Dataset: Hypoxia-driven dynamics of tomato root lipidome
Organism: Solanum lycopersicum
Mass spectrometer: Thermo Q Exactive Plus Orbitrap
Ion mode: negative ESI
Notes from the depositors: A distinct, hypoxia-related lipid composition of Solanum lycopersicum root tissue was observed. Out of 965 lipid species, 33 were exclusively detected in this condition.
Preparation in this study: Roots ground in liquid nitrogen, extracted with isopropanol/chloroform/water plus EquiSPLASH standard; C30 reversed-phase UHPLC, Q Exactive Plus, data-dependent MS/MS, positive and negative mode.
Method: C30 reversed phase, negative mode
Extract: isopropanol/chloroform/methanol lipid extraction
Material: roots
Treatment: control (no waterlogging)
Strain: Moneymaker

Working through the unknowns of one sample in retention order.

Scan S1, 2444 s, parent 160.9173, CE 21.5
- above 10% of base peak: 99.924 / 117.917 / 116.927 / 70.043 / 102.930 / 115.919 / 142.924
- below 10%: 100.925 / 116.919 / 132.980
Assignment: Reads as inorganic or metal-containing ion. The spectrum may be mixed.

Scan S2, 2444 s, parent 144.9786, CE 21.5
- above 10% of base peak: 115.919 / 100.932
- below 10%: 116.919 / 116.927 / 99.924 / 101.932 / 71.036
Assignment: Reads as inorganic or metal-containing ion. The spectrum may be mixed.

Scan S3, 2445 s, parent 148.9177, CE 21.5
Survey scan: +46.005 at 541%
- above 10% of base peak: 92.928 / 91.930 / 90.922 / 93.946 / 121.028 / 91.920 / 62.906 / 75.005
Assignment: Reads as inorganic or metal-containing ion.

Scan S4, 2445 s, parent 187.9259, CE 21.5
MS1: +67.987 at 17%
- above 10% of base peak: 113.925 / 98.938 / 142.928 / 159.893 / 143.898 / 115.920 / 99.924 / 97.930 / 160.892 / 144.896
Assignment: Reads as inorganic or metal-containing ion.

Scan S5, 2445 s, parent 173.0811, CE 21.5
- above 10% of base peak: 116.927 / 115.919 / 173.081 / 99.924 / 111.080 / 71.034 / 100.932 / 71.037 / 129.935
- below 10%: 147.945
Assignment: Reads as inorganic or metal-containing ion.

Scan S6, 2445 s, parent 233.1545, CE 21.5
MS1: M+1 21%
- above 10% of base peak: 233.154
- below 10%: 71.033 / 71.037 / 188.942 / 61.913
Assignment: Best ion formula, uncertain: C15H21O2-. A better scan would help confirm this.

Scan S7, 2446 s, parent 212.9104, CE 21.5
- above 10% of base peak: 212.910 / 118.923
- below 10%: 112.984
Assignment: Reads as inorganic or metal-containing ion.

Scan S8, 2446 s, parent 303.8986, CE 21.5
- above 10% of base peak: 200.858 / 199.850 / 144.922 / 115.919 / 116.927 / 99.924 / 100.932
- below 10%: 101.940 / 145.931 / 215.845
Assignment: Reads as inorganic or metal-containing ion.

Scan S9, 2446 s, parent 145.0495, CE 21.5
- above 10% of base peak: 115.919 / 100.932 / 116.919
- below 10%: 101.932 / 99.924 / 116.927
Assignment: Reads as inorganic or metal-containing ion. The spectrum may be mixed.

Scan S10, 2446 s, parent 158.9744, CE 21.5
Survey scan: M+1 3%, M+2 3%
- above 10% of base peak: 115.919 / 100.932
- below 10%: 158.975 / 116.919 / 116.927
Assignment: Reads as inorganic or metal-containing ion.

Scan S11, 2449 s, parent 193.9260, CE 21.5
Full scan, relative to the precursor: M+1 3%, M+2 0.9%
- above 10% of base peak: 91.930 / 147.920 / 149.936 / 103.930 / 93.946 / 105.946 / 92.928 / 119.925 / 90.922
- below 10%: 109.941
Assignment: Reads as inorganic or metal-containing ion.

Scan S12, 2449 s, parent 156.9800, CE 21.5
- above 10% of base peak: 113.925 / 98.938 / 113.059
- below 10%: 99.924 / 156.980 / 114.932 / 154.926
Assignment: Reads as inorganic or metal-containing ion.

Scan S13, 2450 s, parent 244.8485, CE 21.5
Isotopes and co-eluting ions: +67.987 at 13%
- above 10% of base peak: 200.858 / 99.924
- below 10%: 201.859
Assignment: Reads as inorganic or metal-containing ion. A better scan would help confirm this.

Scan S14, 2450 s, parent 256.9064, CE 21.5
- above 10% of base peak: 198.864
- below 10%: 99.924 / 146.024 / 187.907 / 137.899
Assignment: Reads as inorganic or metal-containing ion.

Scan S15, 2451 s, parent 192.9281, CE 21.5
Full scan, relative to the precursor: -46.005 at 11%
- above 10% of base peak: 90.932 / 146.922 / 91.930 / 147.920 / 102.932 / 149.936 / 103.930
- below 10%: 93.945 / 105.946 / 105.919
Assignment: Reads as inorganic or metal-containing ion.

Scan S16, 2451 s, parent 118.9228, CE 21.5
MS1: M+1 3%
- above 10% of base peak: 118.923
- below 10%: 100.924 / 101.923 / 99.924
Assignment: Reads as inorganic or metal-containing ion.

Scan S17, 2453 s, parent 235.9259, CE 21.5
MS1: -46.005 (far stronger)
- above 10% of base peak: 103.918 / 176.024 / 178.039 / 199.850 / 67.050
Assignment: Reads as inorganic or metal-containing ion. A better scan would help confirm this.

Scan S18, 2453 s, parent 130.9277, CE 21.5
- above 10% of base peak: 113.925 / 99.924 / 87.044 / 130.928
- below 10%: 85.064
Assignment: Reads as inorganic or metal-containing ion.

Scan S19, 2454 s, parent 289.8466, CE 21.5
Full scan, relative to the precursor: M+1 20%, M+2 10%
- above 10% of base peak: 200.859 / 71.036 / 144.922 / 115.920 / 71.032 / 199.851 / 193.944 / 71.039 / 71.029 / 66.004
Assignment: Reads as inorganic or metal-containing ion. A better scan would help confirm this.

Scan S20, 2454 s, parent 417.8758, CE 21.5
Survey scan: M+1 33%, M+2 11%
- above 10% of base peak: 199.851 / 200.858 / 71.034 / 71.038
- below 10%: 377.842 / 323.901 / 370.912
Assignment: Reads as inorganic or metal-containing ion. A better scan would help confirm this.

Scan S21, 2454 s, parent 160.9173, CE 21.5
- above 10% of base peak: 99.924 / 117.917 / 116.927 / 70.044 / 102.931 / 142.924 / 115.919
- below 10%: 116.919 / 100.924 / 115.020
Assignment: Reads as inorganic or metal-containing ion. The spectrum may be mixed.

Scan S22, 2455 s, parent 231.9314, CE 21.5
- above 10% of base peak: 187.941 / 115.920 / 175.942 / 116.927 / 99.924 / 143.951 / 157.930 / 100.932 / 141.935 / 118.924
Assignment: Reads as inorganic or metal-containing ion.

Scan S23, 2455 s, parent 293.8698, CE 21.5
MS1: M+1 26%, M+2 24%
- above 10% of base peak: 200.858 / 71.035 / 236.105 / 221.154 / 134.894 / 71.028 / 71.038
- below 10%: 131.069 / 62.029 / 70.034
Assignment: Reads as inorganic or metal-containing ion.

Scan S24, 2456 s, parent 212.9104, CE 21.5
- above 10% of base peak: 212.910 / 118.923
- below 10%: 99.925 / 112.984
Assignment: Reads as inorganic or metal-containing ion.

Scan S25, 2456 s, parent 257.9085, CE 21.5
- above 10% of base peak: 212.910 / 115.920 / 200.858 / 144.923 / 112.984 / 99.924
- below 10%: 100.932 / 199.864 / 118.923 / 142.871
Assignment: Reads as inorganic or metal-containing ion.

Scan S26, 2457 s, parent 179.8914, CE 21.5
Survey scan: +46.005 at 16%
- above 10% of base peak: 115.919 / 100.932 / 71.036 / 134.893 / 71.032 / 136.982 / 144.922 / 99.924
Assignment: Reads as inorganic or metal-containing ion.

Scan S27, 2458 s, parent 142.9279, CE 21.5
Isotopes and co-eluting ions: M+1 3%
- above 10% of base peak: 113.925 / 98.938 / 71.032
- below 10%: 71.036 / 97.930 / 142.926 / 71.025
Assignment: Reads as inorganic or metal-containing ion. A better scan would help confirm this.

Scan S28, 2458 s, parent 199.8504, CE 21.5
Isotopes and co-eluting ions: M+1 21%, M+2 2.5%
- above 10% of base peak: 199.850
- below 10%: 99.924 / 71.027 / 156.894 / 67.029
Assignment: Reads as inorganic or metal-containing ion. A better scan would help confirm this.

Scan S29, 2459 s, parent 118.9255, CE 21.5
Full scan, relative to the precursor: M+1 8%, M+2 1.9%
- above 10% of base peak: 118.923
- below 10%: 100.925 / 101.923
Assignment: Reads as inorganic or metal-containing ion. A better scan would help confirm this.

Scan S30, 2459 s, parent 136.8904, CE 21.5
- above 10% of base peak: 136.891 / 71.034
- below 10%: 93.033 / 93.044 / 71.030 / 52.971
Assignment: Reads as inorganic or metal-containing ion. A better scan would help confirm this.

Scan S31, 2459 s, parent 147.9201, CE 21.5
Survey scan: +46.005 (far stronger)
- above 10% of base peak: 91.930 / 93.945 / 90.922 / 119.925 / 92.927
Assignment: Reads as inorganic or metal-containing ion.

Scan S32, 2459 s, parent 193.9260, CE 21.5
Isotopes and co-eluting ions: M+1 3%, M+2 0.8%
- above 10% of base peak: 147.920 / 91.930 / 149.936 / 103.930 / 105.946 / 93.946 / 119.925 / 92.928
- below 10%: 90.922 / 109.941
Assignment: Reads as inorganic or metal-containing ion.

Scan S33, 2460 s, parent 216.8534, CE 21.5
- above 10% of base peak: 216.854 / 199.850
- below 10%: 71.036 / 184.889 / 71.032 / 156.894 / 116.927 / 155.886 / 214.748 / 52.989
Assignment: Reads as inorganic or metal-containing ion.
